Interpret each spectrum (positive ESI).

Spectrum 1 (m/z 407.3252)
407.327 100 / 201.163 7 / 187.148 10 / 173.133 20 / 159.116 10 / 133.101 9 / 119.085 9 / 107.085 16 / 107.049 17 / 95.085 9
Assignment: Low-mass fragments fit 173.133 C13H17+, 159.116 C12H15+, 133.101 C10H13+, 119.085 C9H11+, 107.085 C8H11+, 107.049 C7H7O+, 95.085 C7H11+. Tentative formulas, best first: C24H43N2O3+ (84% of fragment height). RT = 4.9 min

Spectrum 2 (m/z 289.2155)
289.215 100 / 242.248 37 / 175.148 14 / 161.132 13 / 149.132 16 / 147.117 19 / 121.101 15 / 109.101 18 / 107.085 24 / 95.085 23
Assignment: The ion is C19H29O2+. Estimated probability 1.00. RT = 5.1 min.
Annotated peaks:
m/z 95.085 C7H11+
m/z 107.085 C8H11+
m/z 109.101 C8H13+
m/z 121.101 C9H13+
m/z 147.117 C11H15+
m/z 149.132 C11H17+
m/z 161.132 C12H17+
m/z 175.148 C13H19+
m/z 289.215 C19H29O2+ precursor

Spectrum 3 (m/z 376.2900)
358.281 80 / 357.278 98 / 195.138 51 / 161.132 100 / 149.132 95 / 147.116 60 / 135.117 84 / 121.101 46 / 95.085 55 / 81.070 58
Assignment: Precursor loses H2O to 358.281. Low-mass fragments fit 161.132 C12H17+, 149.132 C11H17+, 147.116 C11H15+, 135.117 C10H15+, 121.101 C9H13+, 95.085 C7H11+, 81.070 C6H9+. RT = 5.1 min

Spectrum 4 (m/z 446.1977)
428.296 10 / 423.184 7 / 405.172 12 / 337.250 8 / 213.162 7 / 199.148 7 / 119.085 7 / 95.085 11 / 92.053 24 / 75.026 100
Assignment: Low-mass fragments fit 119.085 C9H11+, 95.085 C7H11+. RT = 5.1 min

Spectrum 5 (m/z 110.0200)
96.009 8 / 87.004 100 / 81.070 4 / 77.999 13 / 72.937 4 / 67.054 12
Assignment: Reads as magnesium adduct ion (MgC2H4N3O+). This scan alone may not settle the call. Estimated probability 0.90. RT = 4.9 min

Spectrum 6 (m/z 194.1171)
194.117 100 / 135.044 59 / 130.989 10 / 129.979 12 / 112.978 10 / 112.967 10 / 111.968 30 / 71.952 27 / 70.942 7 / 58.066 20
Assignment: Ion C11H16NO2+, likely [M]+ of C11H16NO2; structure open. RT = 4.9 min

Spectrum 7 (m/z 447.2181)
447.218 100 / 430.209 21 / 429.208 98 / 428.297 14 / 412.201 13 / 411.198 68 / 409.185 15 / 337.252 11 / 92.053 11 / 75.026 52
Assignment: Precursor loses H2O to 429.208, 2 H2O to 411.198. Tentative formulas, best first: C25H35O5S+ (62% of fragment height). RT = 5.1 min

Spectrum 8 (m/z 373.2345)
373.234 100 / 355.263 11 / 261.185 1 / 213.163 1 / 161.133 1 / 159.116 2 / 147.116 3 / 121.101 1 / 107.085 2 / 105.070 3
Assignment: Best ion formula, uncertain: C21H34NaO4+. Estimated probability 0.50. RT = 5.0 min.
Annotated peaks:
m/z 105.070 C8H9+
m/z 107.085 C8H11+
m/z 121.101 C9H13+
m/z 147.116 C11H15+
m/z 159.116 C12H15+
m/z 161.133 C12H17+
m/z 213.163 C16H21+
m/z 261.185 C17H25O2+
m/z 373.234 C21H34NaO4+ precursor
Chance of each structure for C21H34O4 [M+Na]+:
Tetrahydrocorticosterone, CC12CC(O)C3C(CCC4CC(O)CCC43C)C1CCC2C(=O)CO: 0.38
something else: 0.62

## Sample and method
Species: Rattus norvegicus
Mass spectrometer: Q Exactive
Method: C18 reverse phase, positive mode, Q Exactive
Setting: site MI
Material: cecum
Extract: 50% MeOH
Project: CMI - SEED - Cecum Metabolomics
Repository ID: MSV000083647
